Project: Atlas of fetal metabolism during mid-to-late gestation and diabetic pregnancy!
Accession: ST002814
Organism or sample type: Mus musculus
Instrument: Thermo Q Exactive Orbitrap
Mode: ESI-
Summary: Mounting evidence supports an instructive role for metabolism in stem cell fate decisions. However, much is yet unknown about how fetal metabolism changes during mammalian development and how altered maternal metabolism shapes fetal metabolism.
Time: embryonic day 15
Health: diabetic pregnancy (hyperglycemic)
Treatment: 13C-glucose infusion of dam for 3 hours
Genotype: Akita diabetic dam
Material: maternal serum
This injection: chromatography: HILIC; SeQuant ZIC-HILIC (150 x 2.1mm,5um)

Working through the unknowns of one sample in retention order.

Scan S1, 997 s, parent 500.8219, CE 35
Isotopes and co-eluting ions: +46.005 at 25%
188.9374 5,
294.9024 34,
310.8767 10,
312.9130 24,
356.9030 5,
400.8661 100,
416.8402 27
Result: Likely inorganic or metal-containing ion.

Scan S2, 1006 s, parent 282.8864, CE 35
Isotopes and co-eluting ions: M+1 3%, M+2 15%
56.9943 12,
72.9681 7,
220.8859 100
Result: Likely inorganic or metal-containing ion.

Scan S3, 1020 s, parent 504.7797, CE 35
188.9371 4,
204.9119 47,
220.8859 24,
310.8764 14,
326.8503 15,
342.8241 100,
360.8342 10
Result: Likely inorganic or metal-containing ion.

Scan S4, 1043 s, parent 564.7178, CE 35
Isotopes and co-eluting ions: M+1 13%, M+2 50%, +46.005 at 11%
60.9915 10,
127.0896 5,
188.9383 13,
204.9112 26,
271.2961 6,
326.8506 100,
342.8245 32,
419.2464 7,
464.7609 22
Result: Likely inorganic or metal-containing ion.

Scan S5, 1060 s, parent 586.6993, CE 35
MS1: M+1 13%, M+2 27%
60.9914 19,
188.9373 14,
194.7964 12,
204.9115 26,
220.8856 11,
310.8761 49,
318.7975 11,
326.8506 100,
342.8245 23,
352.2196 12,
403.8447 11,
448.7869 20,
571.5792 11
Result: Likely inorganic or metal-containing ion.

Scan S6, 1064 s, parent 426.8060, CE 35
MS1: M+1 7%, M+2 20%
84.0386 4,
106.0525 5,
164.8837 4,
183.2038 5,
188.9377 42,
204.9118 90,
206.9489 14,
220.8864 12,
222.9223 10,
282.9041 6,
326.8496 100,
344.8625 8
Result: Likely inorganic or metal-containing ion.

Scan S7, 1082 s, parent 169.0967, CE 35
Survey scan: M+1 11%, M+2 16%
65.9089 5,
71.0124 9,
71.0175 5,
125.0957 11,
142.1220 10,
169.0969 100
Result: Best ion formula, uncertain: C8H13N2O2-. The call may need more than this one scan.

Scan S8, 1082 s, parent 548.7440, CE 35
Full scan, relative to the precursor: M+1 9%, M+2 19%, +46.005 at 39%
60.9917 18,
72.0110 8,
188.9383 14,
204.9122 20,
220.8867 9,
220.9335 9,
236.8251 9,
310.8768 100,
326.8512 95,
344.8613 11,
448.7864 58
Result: Likely inorganic or metal-containing ion.
